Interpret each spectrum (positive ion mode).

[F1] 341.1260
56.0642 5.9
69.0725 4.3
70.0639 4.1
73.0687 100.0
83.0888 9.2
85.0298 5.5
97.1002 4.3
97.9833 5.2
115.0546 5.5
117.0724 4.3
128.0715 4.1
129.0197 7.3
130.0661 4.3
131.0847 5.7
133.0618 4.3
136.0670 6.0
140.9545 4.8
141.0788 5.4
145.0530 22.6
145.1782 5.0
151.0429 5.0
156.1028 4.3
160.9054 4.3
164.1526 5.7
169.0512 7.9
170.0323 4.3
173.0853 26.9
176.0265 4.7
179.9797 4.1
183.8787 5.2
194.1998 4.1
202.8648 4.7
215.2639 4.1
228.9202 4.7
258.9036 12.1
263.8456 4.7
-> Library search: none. No formula scored well. Small ions: 129.0197 C5H5O4+, 115.0546 C9H7+. Retention time: 3.9 min.

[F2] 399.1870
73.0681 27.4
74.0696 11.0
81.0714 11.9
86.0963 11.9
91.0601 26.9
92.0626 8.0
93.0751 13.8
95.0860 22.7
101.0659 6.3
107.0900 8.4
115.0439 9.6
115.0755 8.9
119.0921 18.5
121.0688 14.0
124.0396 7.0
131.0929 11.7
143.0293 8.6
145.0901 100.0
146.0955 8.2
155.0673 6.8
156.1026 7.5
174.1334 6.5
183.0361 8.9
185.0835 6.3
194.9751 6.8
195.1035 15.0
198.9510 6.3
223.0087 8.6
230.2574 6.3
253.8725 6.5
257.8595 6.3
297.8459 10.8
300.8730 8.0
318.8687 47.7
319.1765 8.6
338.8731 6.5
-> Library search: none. No formula scored well. Small ions: 95.0860 C7H11+, 86.0963 C5H12N+. Retention time: 3.7 min.

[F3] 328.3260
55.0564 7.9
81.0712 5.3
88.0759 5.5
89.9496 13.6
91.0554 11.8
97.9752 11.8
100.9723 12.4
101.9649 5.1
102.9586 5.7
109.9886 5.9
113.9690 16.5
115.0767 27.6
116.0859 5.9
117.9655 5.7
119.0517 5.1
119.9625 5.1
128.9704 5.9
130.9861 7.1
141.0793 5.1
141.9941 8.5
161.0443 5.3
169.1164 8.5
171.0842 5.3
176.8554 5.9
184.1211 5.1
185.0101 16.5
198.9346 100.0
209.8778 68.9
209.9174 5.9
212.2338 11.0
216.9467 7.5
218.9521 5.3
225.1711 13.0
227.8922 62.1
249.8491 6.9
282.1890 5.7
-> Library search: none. No formula scored well. Small ions: 115.0767 C6H11O2+, 91.0554 C7H7+, 88.0759 C4H10NO+, 81.0712 C6H9+. Retention time: 4.1 min.

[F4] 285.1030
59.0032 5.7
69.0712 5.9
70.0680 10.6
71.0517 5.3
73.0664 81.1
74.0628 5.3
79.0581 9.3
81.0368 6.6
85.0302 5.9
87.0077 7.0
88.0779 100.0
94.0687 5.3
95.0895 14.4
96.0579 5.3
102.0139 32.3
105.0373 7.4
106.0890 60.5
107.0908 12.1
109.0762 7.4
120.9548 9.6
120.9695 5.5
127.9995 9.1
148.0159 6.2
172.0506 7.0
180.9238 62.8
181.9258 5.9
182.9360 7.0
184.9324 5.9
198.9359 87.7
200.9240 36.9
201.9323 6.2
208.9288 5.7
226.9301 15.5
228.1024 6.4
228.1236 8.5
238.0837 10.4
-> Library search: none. No formula scored well. Small ions: 109.0762 C6H9N2+. Retention time: 3.3 min.

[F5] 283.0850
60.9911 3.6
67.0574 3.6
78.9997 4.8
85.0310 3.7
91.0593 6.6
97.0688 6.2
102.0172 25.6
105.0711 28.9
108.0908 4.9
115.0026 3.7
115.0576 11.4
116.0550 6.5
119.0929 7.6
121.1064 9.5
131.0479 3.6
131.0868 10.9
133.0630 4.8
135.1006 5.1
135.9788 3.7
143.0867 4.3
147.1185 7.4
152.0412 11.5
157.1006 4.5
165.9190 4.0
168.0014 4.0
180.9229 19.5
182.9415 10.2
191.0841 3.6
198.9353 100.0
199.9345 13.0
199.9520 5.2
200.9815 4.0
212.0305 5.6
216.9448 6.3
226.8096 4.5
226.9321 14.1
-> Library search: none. No formula scored well. Small ions: 147.1185 C11H15+, 131.0868 C10H11+, 105.0711 C8H9+. Retention time: 3.8 min.

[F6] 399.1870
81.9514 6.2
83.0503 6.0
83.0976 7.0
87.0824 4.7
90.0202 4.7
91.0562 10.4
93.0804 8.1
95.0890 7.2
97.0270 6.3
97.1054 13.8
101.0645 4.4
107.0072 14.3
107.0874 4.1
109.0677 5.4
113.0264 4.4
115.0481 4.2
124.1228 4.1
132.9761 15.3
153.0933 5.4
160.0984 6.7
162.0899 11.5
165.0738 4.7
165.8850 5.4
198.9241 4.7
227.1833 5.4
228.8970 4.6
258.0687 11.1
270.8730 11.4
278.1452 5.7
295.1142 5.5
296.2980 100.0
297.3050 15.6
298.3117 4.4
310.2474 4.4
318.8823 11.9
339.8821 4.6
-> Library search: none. No formula scored well. Small ions: 160.0984 C7H14NO3+, 83.0503 C5H7O+. Retention time: 4.1 min.

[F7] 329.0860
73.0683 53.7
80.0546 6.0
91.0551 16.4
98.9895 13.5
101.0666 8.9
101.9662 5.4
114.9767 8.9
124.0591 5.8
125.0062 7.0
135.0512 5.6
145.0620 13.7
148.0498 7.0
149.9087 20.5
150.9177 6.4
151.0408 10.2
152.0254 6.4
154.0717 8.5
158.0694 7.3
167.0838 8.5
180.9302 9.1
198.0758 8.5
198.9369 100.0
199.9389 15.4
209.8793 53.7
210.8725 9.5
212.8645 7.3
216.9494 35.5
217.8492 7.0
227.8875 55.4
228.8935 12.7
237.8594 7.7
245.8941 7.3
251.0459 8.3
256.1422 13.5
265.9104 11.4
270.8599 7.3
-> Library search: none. No formula scored well. Small ions: 145.0620 C5H9N2O3+, 91.0551 C7H7+. Commonly read as 91.0551 (benzyl or tropylium), though other structures fit. Retention time: 3.1 min.

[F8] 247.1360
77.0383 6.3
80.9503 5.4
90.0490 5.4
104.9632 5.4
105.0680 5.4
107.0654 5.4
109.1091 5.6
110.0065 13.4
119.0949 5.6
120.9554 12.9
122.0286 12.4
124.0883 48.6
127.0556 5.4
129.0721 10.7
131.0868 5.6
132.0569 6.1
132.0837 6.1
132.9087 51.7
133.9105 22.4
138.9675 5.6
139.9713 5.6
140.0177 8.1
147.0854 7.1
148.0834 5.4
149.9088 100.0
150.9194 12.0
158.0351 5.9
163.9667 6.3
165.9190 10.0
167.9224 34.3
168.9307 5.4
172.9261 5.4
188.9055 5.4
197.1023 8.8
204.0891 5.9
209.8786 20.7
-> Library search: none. No formula scored well. Small ions: 131.0868 C10H11+, 127.0556 C10H7+. Retention time: 4.0 min.

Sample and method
Organism: Bacillus velezensis and Rhizoctonia solani
Instrument: Xevo G2 Q-Tof
Preparation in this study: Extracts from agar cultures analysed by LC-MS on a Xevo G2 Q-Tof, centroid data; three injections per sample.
Sample metadata: treatment: co-culture with R. solani; setting: co-culture zone, pathogen side
Dataset: Cocultivos B. velezensis contra patogenos B. glumae, G. graminis y R. solani
Keywords: coculture
